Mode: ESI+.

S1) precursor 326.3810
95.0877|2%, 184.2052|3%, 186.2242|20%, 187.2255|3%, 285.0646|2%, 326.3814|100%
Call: Ion formula C22H48N+; adduct and structure open. A better scan would help confirm this. Retention 7.9 min.

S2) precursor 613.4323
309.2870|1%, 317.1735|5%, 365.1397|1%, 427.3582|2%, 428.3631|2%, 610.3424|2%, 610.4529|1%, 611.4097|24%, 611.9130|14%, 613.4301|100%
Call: Ion formula probably C32H62NaO9+. Another ion of the same compound would help confirm this. Retention 8.5 min.

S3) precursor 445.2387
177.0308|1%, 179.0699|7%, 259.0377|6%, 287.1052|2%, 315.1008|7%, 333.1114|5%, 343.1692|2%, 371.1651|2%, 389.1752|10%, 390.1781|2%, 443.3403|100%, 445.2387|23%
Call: Ion formula probably C20H39NaO7P+. A better scan would help confirm this. Some main peaks are unassigned, so the spectrum may be mixed. Retention 7.5 min.

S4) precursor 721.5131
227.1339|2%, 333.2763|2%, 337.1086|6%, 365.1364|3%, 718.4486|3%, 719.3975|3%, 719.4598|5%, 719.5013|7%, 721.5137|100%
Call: Ion formula probably C36H74NaO12+. Another ion of the same compound would help confirm this. Retention 8.0 min.

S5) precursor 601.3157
179.0687|14%, 259.0356|17%, 315.0987|40%, 316.1017|4%, 443.1836|4% <C19H33NaO8P+ (C9H18O2 lost)>, 471.1785|10% <C20H33NaO9P+ (C8H18O lost)>, 499.2464|11%, 500.2511|3%, 501.2607|4%, 527.2423|16% <C24H41NaO9P+ (C4H10O lost)>, 528.2448|4%, 545.2534|16% <C24H43NaO10P+ (C4H8 lost)>, 546.2559|4%, 601.3161|100% <precursor>
Call: Likely formula C28H51O10P ([M+Na]+, ion C28H51NaO10P+). A better scan would help confirm this. Retention 8.2 min.

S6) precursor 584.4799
89.0611|79% <C4H9O2+>, 127.1482|15% <C9H19+>, 133.0872|100% <C6H13O3+>, 134.0928|15%, 177.1144|69%, 197.2281|16% <C14H29+>, 221.1402|16% <C10H21O5+>, 267.1593|23% <C15H23O4+>, 270.3165|24% <C18H40N+>, 327.1996|20% <C14H31O8+>, 371.2288|23% <C16H35O9+>, 483.3698|27%, 567.4567|50%, 581.3811|18%
Call: Ion formula probably C30H66NO9+. A better scan would help confirm this. Retention 7.8 min.

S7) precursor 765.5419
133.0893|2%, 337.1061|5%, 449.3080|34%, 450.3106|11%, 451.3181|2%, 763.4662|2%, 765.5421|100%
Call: Ion formula probably C42H79NaO8P+. Another ion of the same compound would help confirm this. Retention 8.0 min.

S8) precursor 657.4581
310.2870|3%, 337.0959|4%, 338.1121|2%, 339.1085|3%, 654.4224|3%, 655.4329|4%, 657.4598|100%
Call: Ion formula probably C34H66NaO10+. A better scan would help confirm this. Retention 8.5 min.

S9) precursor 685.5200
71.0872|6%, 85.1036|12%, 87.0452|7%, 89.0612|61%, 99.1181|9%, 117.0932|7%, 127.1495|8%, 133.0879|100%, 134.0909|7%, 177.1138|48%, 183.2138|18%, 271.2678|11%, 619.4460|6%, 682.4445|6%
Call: Small ions: 127.1495 C9H19+, 99.1181 C7H15+, 89.0612 C4H9O2+, 87.0452 C4H7O2+, 71.0872 C5H11+. Often a marker: 89.0612 (polyethylene glycol unit); isomers are possible. Retention 7.4 min.

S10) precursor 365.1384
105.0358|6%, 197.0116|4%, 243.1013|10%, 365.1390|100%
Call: Likely formula C20H22O5 ([M+Na]+, ion C20H22NaO5+). A better scan would help confirm this. Retention 8.1 min.
Candidates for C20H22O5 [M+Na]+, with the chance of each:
Di(propylene glycol) dibenzoate, CC(COCC(C)OC(=O)c1ccccc1)OC(=O)c1ccccc1, p=0.18
2-(2-benzoyloxypropoxy)propyl benzoate, CC(COC(=O)c1ccccc1)OCC(C)OC(=O)c1ccccc1, p=0.14
1-(1-benzoyloxypropoxy)propyl benzoate, CCC(OC(=O)c1ccccc1)OC(CC)OC(=O)c1ccccc1, p=0.06
3-(3-benzoyloxypropoxy)propyl benzoate, O=C(OCCCOCCCOC(=O)c1ccccc1)c1ccccc1, p=0.03
none of these, p=0.59

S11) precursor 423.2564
89.0615|1%, 106.9908|1%, 134.9858|10% <C3H4O4P+>, 152.9966|50% <C3H6O5P+>, 153.9999|2%, 162.9812|34% <C4H4O5P+>, 163.9847|2%, 171.0065|1%, 180.9919|100% <C4H6O6P+>, 181.9953|5%, 199.0025|16%, 237.0549|4%, 255.0662|1%, 311.1288|1%
Call: Tentatively dibutyl 2-dibutoxyphosphorylbutanedioate, CCCCOC(=O)CC(C(=O)OCCCC)P(=O)(OCCCC)OCCCC (C20H39O7P, [M+H]+). A better scan would help confirm this. Retention 7.5 min.
Candidates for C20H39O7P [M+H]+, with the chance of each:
dibutyl 2-dibutoxyphosphorylbutanedioate, CCCCOC(=O)CC(C(=O)OCCCC)P(=O)(OCCCC)OCCCC, p=0.53
none of these, p=0.47

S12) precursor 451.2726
105.0339|6% <C7H5O+>, 121.1019|5% <C9H13+>, 135.0834|4%, 205.1605|8% <C14H21O+>, 215.0213|5% <C8H7O7+>, 229.1649|7%, 233.1526|16% <C15H21O2+>, 383.3341|5%, 395.2057|9% <C21H31O7+ (C4H8 lost)>, 435.3321|10%, 449.3196|5%, 451.2700|100% <precursor>
Call: Ion formula probably C25H39O7+. Retention 7.9 min.
Candidates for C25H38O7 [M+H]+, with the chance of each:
Laserpitin, CC=C(C)C(=O)OC1CC(C)(O)C(=O)C(OC(=O)C(C)=CC)C2(C)CCC(O)(C(C)C)C12, p=0.45
none of these, p=0.55

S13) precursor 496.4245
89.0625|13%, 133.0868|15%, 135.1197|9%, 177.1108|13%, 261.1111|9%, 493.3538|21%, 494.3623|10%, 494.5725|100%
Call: Likely formula C26H54O7 ([M+NH4]+, ion C26H58NO7+). Some main peaks are unassigned, so the spectrum may be mixed. Retention 7.9 min.

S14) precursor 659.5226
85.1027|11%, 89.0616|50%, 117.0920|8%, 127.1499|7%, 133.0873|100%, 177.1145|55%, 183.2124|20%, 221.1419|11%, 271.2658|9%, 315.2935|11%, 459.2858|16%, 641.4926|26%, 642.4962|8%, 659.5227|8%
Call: Small ions: 127.1499 C9H19+, 89.0616 C4H9O2+, 85.1027 C6H13+. Often a marker: 89.0616 (polyethylene glycol unit); isomers are possible. Retention 7.6 min.

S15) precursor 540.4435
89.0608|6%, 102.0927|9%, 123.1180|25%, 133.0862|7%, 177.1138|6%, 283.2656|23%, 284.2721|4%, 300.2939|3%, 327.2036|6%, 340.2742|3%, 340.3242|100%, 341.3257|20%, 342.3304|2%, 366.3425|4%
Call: Ion formula probably C28H62NO8+. A better scan would help confirm this. Retention 7.8 min.

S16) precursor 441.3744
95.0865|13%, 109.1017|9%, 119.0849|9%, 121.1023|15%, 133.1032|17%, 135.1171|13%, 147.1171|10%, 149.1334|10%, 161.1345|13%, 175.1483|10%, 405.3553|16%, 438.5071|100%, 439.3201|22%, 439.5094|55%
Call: Ion formula C30H49O2+; adduct and structure open. A better scan would help confirm this. Some main peaks are unassigned, so the spectrum may be mixed. Retention 8.4 min.

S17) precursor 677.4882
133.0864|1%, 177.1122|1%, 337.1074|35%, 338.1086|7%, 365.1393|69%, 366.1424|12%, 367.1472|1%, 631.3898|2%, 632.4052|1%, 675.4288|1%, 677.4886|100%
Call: Ion formula probably C34H70NaO11+. Another ion of the same compound would help confirm this. Retention 7.8 min.

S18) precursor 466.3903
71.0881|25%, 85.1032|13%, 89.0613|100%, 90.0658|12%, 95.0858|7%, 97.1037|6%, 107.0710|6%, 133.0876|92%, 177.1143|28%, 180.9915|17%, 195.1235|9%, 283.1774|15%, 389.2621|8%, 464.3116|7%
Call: Small ions: 89.0613 C4H9O2+, 85.1032 C6H13+. Often a marker: 89.0613 (polyethylene glycol unit); isomers are possible. Retention 7.5 min.

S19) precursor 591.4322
95.0866|1%, 133.0895|1%, 157.1016|1%, 333.2872|1%, 393.3516|2%, 411.3655|100% <C29H47O+ (C6H12O6 lost)>, 412.3704|31%, 413.3737|6%, 429.3763|3%, 430.3805|1%, 589.4338|36%, 591.4398|3%
Call: Likely formula C35H58O7 ([M+H]+, ion C35H59O7+). A better scan would help confirm this. Retention 8.0 min.
Candidates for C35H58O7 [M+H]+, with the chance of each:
CCC(CCC(C)C1CCC2C3C(=O)C=C4CC(OC5OC(CO)C(O)C(O)C5O)CCC4(C)C3CCC12C)C(C)C, p=0.34
none of these, p=0.66

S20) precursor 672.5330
89.0613|51% <C4H9O2+>, 133.0854|100% <C6H13O3+>, 149.0584|17% <C9H9O2+>, 163.0740|26% <C10H11O2+>, 177.1126|38% <C8H17O4+>, 197.2315|20%, 221.1393|23% <C10H21O5+>, 285.2879|13%, 329.3053|19% <C20H41O3+>, 337.1103|17%, 669.4235|18%, 670.4163|14%, 670.4719|13%, 672.5314|27% <precursor>
Call: Ion formula probably C34H74NO11+. A better scan would help confirm this. Retention 8.0 min.
Candidates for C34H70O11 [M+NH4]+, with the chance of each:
CCCCCCCCCCCCCCOCCOCCOCCOCCOCCOCCOCCOCCOCCOCCO, p=0.24
CCCCCCCOCCOCCOCCOCCOCCOCCOCCOCCOCCOCCOCCCCCCC, p=0.04
CCCCCCCCOCCOCCOCCOCCOCCOCCOCCOCCOCCOCCOCCCCCC, p=0.03
none of these, p=0.69

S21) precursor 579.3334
152.9955|8% <C3H6O5P+>, 162.9799|8% <C4H4O5P+>, 180.9906|46% <C4H6O6P+>, 199.0018|10%, 216.9906|7% <C7H6O6P+>, 219.0067|8%, 235.0011|35%, 237.0533|7%, 244.9859|22% <C8H6O7P+>, 262.9962|100%, 263.9995|8%, 319.0602|13%, 393.1330|6% <C16H26O9P+ (C12H26O lost)>, 449.1985|6% <C20H34O9P+ (C8H18O lost)>
Call: Likely formula C28H51O10P ([M+H]+, ion C28H52O10P+). A better scan would help confirm this. Retention 8.3 min.
Candidates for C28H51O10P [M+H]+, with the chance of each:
CCCCOC(=O)CC(C(=O)OCCCC)P(=O)(OCCCC)C(CC(=O)OCCCC)C(=O)OCCCC (in silico), p=0.13
none of these, p=0.87

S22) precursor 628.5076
85.1035|20%, 89.0611|35% <C4H9O2+>, 133.0876|100% <C6H13O3+>, 177.1139|45% <C8H17O4+>, 197.2291|14%, 221.1412|12%, 285.2819|10% <C18H37O2+>, 317.1749|10%, 337.1054|31%, 415.2579|16% <C18H39O10+>, 611.4783|38% <C32H67O10+ (NH3 lost)>, 625.0366|12%, 625.3858|12%, 628.5059|19% <precursor>
Call: Ion formula probably C32H70NO10+. A better scan would help confirm this. Retention 7.8 min.
Candidates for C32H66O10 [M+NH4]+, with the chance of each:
CCCCCCCCCCCCCCOCCOCCOCCOCCOCCOCCOCCOCCOCCO, p=0.22
CCCCCCCCOCCOCCOCCOCCOCCOCCOCCOCCOCCOCCCCCC, p=0.03
none of these, p=0.75

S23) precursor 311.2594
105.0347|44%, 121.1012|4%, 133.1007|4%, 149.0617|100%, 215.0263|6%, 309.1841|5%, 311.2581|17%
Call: Ranked ion formulas (unconfirmed): C19H35O3+ (score 0.76, explains 82%). Retention 7.6 min.

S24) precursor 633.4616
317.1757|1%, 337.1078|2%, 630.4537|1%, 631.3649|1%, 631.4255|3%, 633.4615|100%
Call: Ion formula probably C32H66NaO10+. Another ion of the same compound would help confirm this. Retention 7.8 min.

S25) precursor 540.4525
85.1030|13% <C6H13+>, 89.0606|86%, 111.1159|13% <C8H15+>, 117.0918|14% <C6H13O2+>, 133.0839|100%, 134.0885|16%, 177.1151|55%, 225.1083|15%, 245.1408|14% <C12H21O5+>, 285.2816|13% <C18H37O2+>, 327.2010|52% <C14H31O8+>, 337.1067|18%, 523.4239|23% <C28H59O8+ (NH3 lost)>, 537.3812|15%
Call: Ion formula probably C28H62NO8+. A better scan would help confirm this. Retention 7.9 min.

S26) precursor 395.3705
95.0861|19% <C7H11+>, 105.0699|21% <C8H9+>, 107.0856|21% <C8H11+>, 109.1033|28%, 131.0863|35% <C10H11+>, 133.1022|44% <C10H13+>, 145.1024|100% <C11H13+>, 147.1178|54% <C11H15+>, 157.1013|34% <C12H13+>, 159.1183|78% <C12H15+>, 173.1331|24% <C13H17+>, 199.1495|25% <C15H19+ (C14H28 lost)>, 213.1634|22% <C16H21+ (C13H26 lost)>, 395.3699|73% <precursor>
Call: Ion formula probably C29H47+. Class: Steroids and steroid derivatives. Retention 7.8 min.
Candidates, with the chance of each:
Ikshusterol, CCC(CCC(C)C1CCC2C3C(O)C=C4CC(O)CCC4(C)C3CCC12C)C(C)C as [M+H-2H2O]+, p=0.19
Stigmast-4-ene-3,6-diol, CCC(CCC(C)C1CCC2C3CC(O)C4=CC(O)CCC4(C)C3CCC12C)C(C)C as [M+H-2H2O]+, p=0.04
CCC(CCC(C)C1CCC2C3C=CC4=CC=CCC4(C)C3CCC12C)C(C)C as [M+H]+, p=0.04
none of these, p=0.73

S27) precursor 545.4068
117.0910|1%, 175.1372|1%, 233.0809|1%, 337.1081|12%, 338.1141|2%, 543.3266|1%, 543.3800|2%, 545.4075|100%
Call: Ion formula probably C28H58NaO8+. Another ion of the same compound would help confirm this. Retention 7.9 min.

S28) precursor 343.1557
105.0341|100% <C7H5O+>, 106.0371|7%, 163.0758|69% <C10H11O2+ (C10H12O3 lost)>, 164.0790|5%, 324.3265|16%, 325.3264|4%, 341.2624|6%
Call: Tentatively Di(propylene glycol) dibenzoate, CC(COCC(C)OC(=O)c1ccccc1)OC(=O)c1ccccc1 (C20H22O5, [M+H]+). Class: Benzene and substituted derivatives. Retention 8.6 min.
Candidates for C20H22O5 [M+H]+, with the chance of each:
Di(propylene glycol) dibenzoate, CC(COCC(C)OC(=O)c1ccccc1)OC(=O)c1ccccc1, p=0.59
2-(2-benzoyloxypropoxy)propyl benzoate, CC(COC(=O)c1ccccc1)OCC(C)OC(=O)c1ccccc1, p=0.11
3-(3-benzoyloxypropoxy)propyl benzoate, O=C(OCCCOCCCOC(=O)c1ccccc1)c1ccccc1, p=0.10
2-(1-benzoyloxypropan-2-yloxy)propyl benzoate, CC(COC(=O)c1ccccc1)OC(C)COC(=O)c1ccccc1, p=0.09
none of these, p=0.11

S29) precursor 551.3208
133.0858|2% <C6H13O3+>, 337.1067|7%, 338.1114|4%, 421.1862|2% <C20H30NaO8+ (C8H18O lost)>, 449.2529|7%, 451.2687|6%, 477.2485|8% <C24H38NaO8+ (C4H10O lost)>, 493.2458|3% <C24H38NaO9+ (C4H10 lost)>, 495.2507|5%, 549.3029|4%, 549.3781|7%, 551.3220|100% <precursor>
Call: Ion formula probably C28H48NaO9+. Another ion of the same compound would help confirm this. Retention 8.4 min.

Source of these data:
Sample origin: Homo sapiens
Mass spectrometer: maXis
Preparation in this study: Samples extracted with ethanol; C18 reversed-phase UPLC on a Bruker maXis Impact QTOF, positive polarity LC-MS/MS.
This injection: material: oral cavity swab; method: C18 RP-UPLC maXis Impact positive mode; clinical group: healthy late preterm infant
